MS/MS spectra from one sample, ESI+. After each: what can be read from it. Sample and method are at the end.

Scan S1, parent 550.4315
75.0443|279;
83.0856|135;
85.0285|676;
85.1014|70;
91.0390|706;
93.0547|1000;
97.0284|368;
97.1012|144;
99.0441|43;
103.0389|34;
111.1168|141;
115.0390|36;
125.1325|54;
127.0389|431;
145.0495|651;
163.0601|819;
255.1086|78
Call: Likely formula C29H56O8 ([M+NH4]+, ion C29H60NO8+). Retention time: 384 s.
Possible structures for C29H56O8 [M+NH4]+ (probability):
  CC(=CCOCC(O)COC1OC(CO)C(O)C(O)C1O)CCCC(C)CCCC(C)CCCC(C)C (in silico) (0.16)
  CC(=CCOCC(CO)OC1OC(CO)C(O)C(O)C1O)CCCC(C)CCCC(C)CCCC(C)C (in silico) (0.04)
  not listed (0.80)

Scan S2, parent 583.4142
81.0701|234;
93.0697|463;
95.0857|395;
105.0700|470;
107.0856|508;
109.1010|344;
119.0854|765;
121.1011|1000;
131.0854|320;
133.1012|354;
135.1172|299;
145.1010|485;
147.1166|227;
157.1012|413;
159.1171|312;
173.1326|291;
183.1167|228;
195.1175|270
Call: Likely formula C40H54O3 ([M+H]+, ion C40H55O3+). Likely class: Prenol lipids. Retention time: 386 s.

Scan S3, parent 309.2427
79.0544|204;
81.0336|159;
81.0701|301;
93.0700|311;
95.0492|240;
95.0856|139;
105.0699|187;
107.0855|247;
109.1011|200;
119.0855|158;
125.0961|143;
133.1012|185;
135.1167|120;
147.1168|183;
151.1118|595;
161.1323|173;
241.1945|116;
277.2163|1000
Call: Losses from the precursor: CH4O to 277.2163. Probably FA 18:3;O methyl ester, C19H32O3, as [M+H]+. Retention time: 387 s.

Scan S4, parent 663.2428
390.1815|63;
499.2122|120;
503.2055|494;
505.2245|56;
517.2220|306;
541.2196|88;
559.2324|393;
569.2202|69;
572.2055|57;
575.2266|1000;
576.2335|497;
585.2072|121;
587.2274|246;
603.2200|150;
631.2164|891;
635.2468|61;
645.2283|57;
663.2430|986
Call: Losses from the precursor: CH4O to 631.2164, C2H4O2 to 603.2200. Likely formula C35H36N4O8 ([M+Na]+, ion C35H36N4NaO8+). Retention time: 388 s.

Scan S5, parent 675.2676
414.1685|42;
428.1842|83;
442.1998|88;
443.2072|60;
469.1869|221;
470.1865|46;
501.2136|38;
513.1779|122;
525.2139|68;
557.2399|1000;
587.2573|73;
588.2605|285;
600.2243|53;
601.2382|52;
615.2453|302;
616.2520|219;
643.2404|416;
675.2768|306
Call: Losses from the precursor: CH4O to 643.2404, C2H4O2 to 615.2453. Ion formula probably C35H39N4O10+. Retention time: 393 s.

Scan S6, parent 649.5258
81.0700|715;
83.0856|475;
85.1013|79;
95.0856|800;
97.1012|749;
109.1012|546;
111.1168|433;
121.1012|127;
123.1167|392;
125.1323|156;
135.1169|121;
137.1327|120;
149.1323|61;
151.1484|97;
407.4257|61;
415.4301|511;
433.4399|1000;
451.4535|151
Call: The ion is C36H73O9+. Likely class: Fatty Acyls. Retention time: 394 s.

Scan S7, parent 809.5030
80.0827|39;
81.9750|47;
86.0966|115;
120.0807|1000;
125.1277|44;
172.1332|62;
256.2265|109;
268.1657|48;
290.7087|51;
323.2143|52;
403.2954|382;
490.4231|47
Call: Small ions: 172.1332 C9H18NO2+, 120.0807 C8H10N+, 86.0966 C5H12N+. Often a marker: 120.0807 (phenylalanine immonium); isomers are possible. No formula scored well. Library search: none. Retention time: 397 s.

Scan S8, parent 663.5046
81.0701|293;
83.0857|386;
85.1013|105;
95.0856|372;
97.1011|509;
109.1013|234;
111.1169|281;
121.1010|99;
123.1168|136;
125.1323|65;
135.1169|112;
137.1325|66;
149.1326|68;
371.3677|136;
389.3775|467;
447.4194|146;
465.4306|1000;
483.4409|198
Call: Losses from the precursor: C6H12O6 to 483.4409. Small ions: 97.1011 C7H13+, 95.0856 C7H11+, 83.0857 C6H11+. Formula candidates: C35H72N2O7P+ 0.10. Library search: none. Retention time: 403 s.

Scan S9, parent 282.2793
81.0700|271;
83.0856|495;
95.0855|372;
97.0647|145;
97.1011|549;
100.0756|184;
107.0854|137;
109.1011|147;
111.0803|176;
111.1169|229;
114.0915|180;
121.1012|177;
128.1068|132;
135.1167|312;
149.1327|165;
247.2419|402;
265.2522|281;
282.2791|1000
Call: Losses from the precursor: NH3 to 265.2522, H2O + NH3 to 247.2419. Tentatively the lipid FA 18:1 amide (C18H35NO, [M+H]+). Retention time: 408 s.

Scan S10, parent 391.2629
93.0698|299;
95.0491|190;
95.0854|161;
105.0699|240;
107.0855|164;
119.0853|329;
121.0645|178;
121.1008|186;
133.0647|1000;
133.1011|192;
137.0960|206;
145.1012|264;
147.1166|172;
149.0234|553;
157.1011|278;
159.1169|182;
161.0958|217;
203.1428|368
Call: Ion formula probably C27H35O2+. Retention time: 409 s.
Possible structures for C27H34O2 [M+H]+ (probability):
  CC(C=CC=O)=CC=CC=C(C)C=CC=C(C)C=CC1=C(C)C(=O)CCC1(C)C (in silico) (0.21)
  not listed (0.79)

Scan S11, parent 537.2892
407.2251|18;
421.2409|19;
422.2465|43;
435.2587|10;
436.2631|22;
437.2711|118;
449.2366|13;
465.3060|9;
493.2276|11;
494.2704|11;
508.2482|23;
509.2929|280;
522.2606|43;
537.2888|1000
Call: Losses from the precursor: CO to 509.2929. Formula candidates: C30H41N4O3S+ 0.11. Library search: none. Retention time: 411 s.

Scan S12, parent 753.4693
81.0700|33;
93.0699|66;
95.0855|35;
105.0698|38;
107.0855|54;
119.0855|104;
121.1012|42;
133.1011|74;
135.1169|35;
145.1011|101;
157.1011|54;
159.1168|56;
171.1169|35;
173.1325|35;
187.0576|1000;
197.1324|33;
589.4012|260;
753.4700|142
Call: Likely formula C46H66O7 ([M+Na]+, ion C46H66NaO7+). Retention time: 414 s.
Possible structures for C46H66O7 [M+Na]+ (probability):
  Myxoxanthophyll, CC(C=CC=C(C)C=CC=C(C)C=CC(OC1OC(C)C(O)C(O)C1O)C(C)(C)O)=CC=CC=C(C)C=CC=C(C)C=CC1=C(C)CC(O)CC1(C)C (0.16)
  not listed (0.84)

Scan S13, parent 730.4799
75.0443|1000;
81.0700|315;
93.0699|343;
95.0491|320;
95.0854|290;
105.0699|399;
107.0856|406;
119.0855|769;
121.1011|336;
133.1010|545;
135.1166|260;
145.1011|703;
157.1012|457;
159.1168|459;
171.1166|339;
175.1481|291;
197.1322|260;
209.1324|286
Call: Small ions: 145.1011 C11H13+, 119.0855 C9H11+, 75.0443 C3H7O2+. Formula candidates: C42H69NO7P+ 0.53. The first would be C42H68NO7P as [M+H]+. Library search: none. Retention time: 414 s.

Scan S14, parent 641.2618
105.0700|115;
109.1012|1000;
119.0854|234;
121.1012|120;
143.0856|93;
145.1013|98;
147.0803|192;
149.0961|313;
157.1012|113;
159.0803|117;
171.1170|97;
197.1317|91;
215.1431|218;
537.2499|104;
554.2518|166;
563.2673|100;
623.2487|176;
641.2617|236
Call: Ion formula probably C35H37N4O8+. A better scan would help confirm this. Retention time: 415 s.

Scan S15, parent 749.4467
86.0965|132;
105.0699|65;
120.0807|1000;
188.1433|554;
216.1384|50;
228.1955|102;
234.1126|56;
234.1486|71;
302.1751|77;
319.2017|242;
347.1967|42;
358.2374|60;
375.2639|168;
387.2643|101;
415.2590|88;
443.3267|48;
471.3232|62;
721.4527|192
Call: Losses from the precursor: CO to 721.4527. Likely formula C42H60N4O8 ([M+H]+, ion C42H61N4O8+). A better scan would help confirm this. Retention time: 415 s.

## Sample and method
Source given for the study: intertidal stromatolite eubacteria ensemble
Mass spectrometer: Q Exactive
Preparation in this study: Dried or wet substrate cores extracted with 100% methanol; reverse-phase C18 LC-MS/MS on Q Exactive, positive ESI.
Sample: time: day 2; material: stromatolite substrate core; method: C18 reverse phase, positive ESI, Q Exactive; core depth: middle; extract: methanol (100%); setting: Middle of pool
Study: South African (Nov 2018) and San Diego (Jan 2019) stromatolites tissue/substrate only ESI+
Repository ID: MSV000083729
